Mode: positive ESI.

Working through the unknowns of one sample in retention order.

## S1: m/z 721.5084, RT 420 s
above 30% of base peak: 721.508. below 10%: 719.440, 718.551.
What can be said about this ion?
Composition C36H74NaO12+; not identified further. This ion alone may not settle the call.

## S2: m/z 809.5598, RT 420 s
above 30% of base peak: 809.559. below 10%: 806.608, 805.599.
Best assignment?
Tentative composition C40H82NaO14+. This ion alone may not settle the call.

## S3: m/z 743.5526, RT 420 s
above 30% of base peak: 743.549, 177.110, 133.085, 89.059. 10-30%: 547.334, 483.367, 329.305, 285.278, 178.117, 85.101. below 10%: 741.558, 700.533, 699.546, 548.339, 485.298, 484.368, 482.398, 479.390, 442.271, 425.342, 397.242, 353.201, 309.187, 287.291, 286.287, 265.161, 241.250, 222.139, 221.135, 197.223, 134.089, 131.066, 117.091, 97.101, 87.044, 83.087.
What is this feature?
Tentative composition C38H79O13+. This scan alone may not settle the call.

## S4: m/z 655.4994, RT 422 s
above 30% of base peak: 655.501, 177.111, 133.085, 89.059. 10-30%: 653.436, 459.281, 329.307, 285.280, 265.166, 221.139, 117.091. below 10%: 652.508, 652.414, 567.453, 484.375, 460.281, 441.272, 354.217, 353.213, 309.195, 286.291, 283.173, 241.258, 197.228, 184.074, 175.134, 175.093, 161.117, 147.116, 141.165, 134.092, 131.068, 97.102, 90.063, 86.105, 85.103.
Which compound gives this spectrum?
Tentative composition C34H71O11+. This scan alone may not settle the call.

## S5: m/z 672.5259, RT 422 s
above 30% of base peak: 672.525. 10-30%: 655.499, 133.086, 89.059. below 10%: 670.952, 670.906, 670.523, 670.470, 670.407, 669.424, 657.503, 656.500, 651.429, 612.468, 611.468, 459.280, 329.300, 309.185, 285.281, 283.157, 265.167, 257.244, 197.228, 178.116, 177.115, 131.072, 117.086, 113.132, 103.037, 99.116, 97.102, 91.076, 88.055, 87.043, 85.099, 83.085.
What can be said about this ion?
Tentative composition C34H74NO11+. This scan alone may not settle the call. Confidence 0.79.
Assigned peaks: m/z 83.085 C6H11+; m/z 87.043 C4H7O2+; m/z 89.059 C4H9O2+; m/z 91.076 C4H11O2+; m/z 99.116 C7H15+; m/z 113.132 C8H17+; m/z 133.086 C6H13O3+; m/z 177.115 C11H15NO+•; m/z 265.167 C15H23NO3+•; m/z 309.185 C21H25O2+; m/z 459.280 C20H43O11+; m/z 612.468 C31H66NO10+ loss of C3H8O; m/z 655.499 C34H71O11+ loss of NH3; m/z 672.525 C34H74NO11+ (precursor)

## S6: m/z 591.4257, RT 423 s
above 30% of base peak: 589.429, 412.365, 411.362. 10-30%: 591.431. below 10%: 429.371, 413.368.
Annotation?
C35H59O7+; most likely C35H58O7 as [M+H]+. No structure assigned.

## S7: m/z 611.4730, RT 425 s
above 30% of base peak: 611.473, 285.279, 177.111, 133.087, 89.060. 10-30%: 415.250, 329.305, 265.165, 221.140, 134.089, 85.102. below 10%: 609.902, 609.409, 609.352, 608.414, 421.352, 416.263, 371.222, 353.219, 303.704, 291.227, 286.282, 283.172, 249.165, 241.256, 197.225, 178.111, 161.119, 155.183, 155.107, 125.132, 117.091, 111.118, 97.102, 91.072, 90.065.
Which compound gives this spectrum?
C32H67O10+; most likely C32H66O10 as [M+H]+. No structure assigned. This scan alone may not settle the call. Confidence 0.77.
Chance of each structure for C32H66O10 [M+H]+: 28% CCCCCCCCCCCCCCOCCOCCOCCOCCOCCOCCOCCOCCOCCO; 6% CC(C)(C)OCCCCCCCCCCCCOCCOCCOCCOCCOCCOCCOCCOCCO; 4% CCCCCCCCCCCCOCCCCOCCOCCOCCOCCOCCOCCOCCOCCO; 4% CCCCCCCCCCCCOCCC(C)OCCOCCOCCOCCOCCOCCOCCOCCO; 58% other
Assigned peaks: m/z 85.102 C6H13+; m/z 89.060 C4H9O2+; m/z 117.091 C6H13O2+; m/z 125.132 C9H17+; m/z 133.087 C6H13O3+; m/z 155.107 C9H15O2+; m/z 177.111 C8H17O4+; m/z 265.165 C12H25O6+; m/z 285.279 C18H37O2+; m/z 329.305 C20H41O3+; m/z 421.352 C23H49O6+; m/z 611.473 C32H67O10+ (precursor)

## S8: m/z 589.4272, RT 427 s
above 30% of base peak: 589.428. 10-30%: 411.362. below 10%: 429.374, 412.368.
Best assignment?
Tentative composition C30H62NaO9+. This ion alone may not settle the call.

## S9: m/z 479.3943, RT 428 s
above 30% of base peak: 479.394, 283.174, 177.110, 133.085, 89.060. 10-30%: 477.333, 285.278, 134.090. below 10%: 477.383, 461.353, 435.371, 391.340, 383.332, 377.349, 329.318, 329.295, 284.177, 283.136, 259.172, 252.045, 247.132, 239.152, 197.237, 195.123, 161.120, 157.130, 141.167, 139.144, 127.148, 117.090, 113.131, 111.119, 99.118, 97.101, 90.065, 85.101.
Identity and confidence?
C26H55O7+; most likely C26H54O7 as [M+H]+. No structure assigned. This scan alone may not settle the call. Confidence 0.75.
Chance of each structure for C26H54O7 [M+H]+: 18% 3,6,9,12,15,18-Hexaoxadotriacontan-1-ol, CCCCCCCCCCCCCCOCCOCCOCCOCCOCCOCCO; 3% CCCCCCCCCCOCCOCCOCCOCCOCCOCCCCCCO; 79% other
Assigned peaks: m/z 85.101 C6H13+; m/z 97.101 C7H13+; m/z 113.131 C8H17+; m/z 127.148 C9H19+; m/z 195.123 C8H19O5+; m/z 283.174 C12H27O7+; m/z 285.278 C18H37O2+; m/z 391.340 C22H47O5+ loss of C4H8O2; m/z 479.394 C26H55O7+ (precursor)

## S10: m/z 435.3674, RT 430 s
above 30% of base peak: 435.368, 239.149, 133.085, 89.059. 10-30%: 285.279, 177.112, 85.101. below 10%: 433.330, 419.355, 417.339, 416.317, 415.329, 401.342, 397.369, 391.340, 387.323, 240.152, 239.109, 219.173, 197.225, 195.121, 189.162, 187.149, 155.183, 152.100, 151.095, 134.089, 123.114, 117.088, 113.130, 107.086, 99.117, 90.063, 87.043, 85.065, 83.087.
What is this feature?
C24H51O6+; most likely C24H50O6 as [M+H]+. No structure assigned. This scan alone may not settle the call. Confidence 0.78.
Chance of each structure for C24H50O6 [M+H]+: 34% CCCCCCCCCCCCCCOCCOCCOCCOCCOCCO; 17% CCCCCCCCOCCOCCOCCOCCOCCOCCCCCC; 5% CCCCCCCCCCOCCOCCOCCOCCOCCOCCCC; 5% CCCCCCCOCCOCCOCCOCCOCCOCCCCCCC; 39% other
Assigned peaks: m/z 85.065 C5H9O+; m/z 85.101 C6H13+; m/z 87.043 C4H7O2+; m/z 99.117 C7H15+; m/z 107.086 C8H11+; m/z 187.149 C14H19+; m/z 239.149 C10H23O6+; m/z 285.279 C18H37O2+; m/z 391.340 C22H47O5+ loss of C2H4O; m/z 435.368 C24H51O6+ (precursor)

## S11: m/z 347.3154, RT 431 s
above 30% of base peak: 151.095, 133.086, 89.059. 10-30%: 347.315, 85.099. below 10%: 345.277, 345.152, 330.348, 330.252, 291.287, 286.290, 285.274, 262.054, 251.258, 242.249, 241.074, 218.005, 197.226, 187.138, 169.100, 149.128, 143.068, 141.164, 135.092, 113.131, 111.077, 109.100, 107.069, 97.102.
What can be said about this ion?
[M+H]+ of C20H42O4; probably 2-[2-(2-tetradecoxyethoxy)ethoxy]ethanol, CCCCCCCCCCCCCCOCCOCCOCCO or a near isomer. Likely class: Organooxygen compounds. Confidence 0.71.
Chance of each structure for C20H42O4 [M+H]+: 71% 2-[2-(2-tetradecoxyethoxy)ethoxy]ethanol, CCCCCCCCCCCCCCOCCOCCOCCO; 29% other
Assigned peaks: m/z 141.164 C10H21+; m/z 151.095 C6H15O4+; m/z 197.226 C14H29+; m/z 347.315 C20H43O4+ (precursor)

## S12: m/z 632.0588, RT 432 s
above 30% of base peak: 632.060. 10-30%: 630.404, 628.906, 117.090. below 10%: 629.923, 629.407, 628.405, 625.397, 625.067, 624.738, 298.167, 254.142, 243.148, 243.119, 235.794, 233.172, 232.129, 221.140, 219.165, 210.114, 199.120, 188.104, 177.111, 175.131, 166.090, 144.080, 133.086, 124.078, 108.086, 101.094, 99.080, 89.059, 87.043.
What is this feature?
Small ions: 133.086 C6H13O3+, 99.080 C6H11O+, 87.043 C4H7O2+.

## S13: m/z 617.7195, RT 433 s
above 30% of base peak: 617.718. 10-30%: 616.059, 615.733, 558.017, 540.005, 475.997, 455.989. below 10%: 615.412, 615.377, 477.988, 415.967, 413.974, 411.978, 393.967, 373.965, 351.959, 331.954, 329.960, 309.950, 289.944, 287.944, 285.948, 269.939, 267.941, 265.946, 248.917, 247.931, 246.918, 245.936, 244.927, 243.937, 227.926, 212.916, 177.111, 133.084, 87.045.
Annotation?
Likely inorganic or metal-containing ion. Confidence 0.80.

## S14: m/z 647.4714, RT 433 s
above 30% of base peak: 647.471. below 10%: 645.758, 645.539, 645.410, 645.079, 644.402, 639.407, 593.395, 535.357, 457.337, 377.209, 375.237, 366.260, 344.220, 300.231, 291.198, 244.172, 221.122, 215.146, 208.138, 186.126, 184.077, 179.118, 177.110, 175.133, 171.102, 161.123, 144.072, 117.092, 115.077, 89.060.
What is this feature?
Small ions: 171.102 C9H15O3+, 89.060 C4H9O2+.

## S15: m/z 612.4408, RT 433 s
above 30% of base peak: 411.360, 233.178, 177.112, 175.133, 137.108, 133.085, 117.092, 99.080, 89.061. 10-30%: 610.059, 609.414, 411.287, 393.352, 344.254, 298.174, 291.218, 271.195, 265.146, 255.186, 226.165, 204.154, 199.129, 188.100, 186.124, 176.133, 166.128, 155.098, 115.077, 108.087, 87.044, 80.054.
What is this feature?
Small ions: 117.092 C6H13O2+, 87.044 C4H7O2+.

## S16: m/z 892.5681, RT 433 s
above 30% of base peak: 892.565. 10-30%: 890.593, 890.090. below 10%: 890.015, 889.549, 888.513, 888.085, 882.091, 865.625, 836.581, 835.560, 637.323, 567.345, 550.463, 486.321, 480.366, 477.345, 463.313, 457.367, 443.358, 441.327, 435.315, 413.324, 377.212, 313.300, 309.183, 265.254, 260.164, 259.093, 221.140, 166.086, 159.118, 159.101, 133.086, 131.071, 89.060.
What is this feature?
Small ions: 159.101 C8H15O3+, 133.086 C6H13O3+, 131.071 C6H11O3+, 89.060 C4H9O2+.
